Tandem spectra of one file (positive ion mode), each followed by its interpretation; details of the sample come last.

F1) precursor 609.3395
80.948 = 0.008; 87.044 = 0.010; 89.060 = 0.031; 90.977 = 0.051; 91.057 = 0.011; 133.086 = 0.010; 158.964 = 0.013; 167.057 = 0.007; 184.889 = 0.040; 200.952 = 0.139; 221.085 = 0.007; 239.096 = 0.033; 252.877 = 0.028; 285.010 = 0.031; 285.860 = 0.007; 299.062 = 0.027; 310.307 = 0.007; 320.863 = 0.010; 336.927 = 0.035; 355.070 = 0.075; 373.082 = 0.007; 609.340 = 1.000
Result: Best ion formula, uncertain: C34H50NaO8+. Another ion of the same compound would help confirm this. tR 9.9 min.

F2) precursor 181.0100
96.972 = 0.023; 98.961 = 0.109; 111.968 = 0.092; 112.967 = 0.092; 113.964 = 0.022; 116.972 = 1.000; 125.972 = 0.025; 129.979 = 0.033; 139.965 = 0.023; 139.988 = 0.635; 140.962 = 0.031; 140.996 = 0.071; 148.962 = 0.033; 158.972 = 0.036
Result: Likely inorganic or metal-containing ion. tR 9.9 min.

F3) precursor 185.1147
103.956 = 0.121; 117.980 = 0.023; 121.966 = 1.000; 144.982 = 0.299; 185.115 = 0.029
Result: Likely inorganic or metal-containing ion. tR 9.8 min.

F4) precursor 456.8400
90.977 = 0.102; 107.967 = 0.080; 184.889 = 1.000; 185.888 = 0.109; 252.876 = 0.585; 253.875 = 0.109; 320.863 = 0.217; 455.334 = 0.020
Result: Likely inorganic or metal-containing ion. tR 9.9 min.

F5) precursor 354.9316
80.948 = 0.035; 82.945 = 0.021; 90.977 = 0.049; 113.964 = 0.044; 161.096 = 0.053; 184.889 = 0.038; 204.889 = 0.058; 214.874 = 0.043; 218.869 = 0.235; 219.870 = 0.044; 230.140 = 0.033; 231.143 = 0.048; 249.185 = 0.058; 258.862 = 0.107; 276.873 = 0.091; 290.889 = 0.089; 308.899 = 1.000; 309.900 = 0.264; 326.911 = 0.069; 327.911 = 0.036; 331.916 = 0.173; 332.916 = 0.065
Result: Likely inorganic or metal-containing ion. tR 9.9 min.

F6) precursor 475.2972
89.060 = 0.052; 90.976 = 0.089; 133.086 = 0.025; 184.889 = 0.065; 251.047 = 0.757 [C12H12O4P+]; 252.050 = 0.069; 307.109 = 0.674 [C16H20O4P+ loss of C12H24]; 308.112 = 0.102; 363.172 = 1.000 [C20H28O4P+ loss of C8H16]; 364.175 = 0.215; 419.235 = 0.198 [C24H36O4P+ loss of C4H8]; 420.238 = 0.063
Result: Ion C28H44O4P+, likely [M+H]+ of C28H43O4P; structure open. tR 9.9 min.
Ranked candidates for C28H43O4P [M+H]+: bis(2,4-ditert-butylphenyl) hydrogen phosphate, CC(C)(C)c1ccc(OP(=O)(O)Oc2ccc(C(C)(C)C)cc2C(C)(C)C)c(C(C)(C)C)c1, p=0.30 | bis(2,6-ditert-butylphenyl) hydrogen phosphate, CC(C)(C)c1cccc(C(C)(C)C)c1OP(=O)(O)Oc1c(C(C)(C)C)cccc1C(C)(C)C, p=0.07 | CC(C)(C)CC(C)(C)c1ccc(OP(=O)(O)Oc2ccc(C(C)(C)CC(C)(C)C)cc2)cc1, p=0.04 | bis(3,5-ditert-butylphenyl) hydrogen phosphate, CC(C)(C)c1cc(OP(=O)(O)Oc2cc(C(C)(C)C)cc(C(C)(C)C)c2)cc(C(C)(C)C)c1, p=0.03 | not listed, p=0.56

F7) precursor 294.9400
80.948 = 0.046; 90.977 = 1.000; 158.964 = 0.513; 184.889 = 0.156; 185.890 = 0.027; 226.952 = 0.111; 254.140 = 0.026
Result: Likely inorganic or metal-containing ion. tR 9.8 min.

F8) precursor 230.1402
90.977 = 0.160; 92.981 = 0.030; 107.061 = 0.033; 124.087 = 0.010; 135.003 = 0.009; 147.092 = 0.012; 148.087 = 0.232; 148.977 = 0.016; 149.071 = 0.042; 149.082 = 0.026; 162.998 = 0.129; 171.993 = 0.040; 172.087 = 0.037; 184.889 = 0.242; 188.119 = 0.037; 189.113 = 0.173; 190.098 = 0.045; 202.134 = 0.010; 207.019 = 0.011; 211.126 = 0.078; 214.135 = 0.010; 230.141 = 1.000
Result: Best ion formula, uncertain: C12H16N5+. A better scan would help confirm this. tR 9.8 min.

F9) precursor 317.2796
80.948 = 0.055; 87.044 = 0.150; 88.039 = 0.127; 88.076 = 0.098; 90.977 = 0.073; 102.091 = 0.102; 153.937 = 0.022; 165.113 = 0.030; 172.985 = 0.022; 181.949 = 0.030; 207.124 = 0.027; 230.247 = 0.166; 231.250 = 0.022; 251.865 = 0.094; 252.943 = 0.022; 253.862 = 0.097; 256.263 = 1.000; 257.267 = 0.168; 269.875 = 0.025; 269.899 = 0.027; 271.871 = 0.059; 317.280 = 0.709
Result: Low-mass fragments fit 88.076 C4H10NO+, 88.039 C3H6NO2+, 87.044 C4H7O2+. Candidate ion formulas, none certain: C17H37N2O3+ (48% of fragment height). tR 9.9 min.

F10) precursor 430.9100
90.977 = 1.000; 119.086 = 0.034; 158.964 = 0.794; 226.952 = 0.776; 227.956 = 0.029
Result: Likely inorganic or metal-containing ion. tR 9.8 min.

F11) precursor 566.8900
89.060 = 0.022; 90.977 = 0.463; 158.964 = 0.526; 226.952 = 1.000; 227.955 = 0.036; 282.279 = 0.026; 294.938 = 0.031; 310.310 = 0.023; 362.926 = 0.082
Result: Likely inorganic or metal-containing ion. tR 9.8 min.

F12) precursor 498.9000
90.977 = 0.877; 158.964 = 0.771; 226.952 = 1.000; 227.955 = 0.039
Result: Reads as salt cluster ion (C7H3O10F6Na6+). tR 9.8 min.

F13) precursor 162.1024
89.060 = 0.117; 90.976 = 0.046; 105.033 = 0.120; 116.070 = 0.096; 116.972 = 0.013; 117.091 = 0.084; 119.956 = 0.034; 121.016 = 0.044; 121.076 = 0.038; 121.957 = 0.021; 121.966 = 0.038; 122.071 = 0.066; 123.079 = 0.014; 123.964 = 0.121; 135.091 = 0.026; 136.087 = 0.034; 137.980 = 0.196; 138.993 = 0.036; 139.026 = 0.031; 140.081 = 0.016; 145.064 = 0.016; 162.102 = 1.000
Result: Best ion formula, uncertain: C9H12N3+. Another ion of the same compound would help confirm this. tR 9.9 min.

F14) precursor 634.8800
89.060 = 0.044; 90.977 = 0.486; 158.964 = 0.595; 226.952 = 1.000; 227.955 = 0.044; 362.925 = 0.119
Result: Likely inorganic or metal-containing ion. tR 9.8 min.

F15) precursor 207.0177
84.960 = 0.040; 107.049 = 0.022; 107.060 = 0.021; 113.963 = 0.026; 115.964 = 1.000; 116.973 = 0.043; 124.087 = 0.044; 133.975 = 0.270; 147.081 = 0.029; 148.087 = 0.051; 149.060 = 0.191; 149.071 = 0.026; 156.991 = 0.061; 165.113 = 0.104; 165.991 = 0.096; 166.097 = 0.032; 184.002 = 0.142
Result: Likely inorganic or metal-containing ion. A better scan would help confirm this. tR 9.9 min.

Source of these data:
Mass spectrometer: Q Exactive
Run type: blank
Title: ONR RatStudy
MassIVE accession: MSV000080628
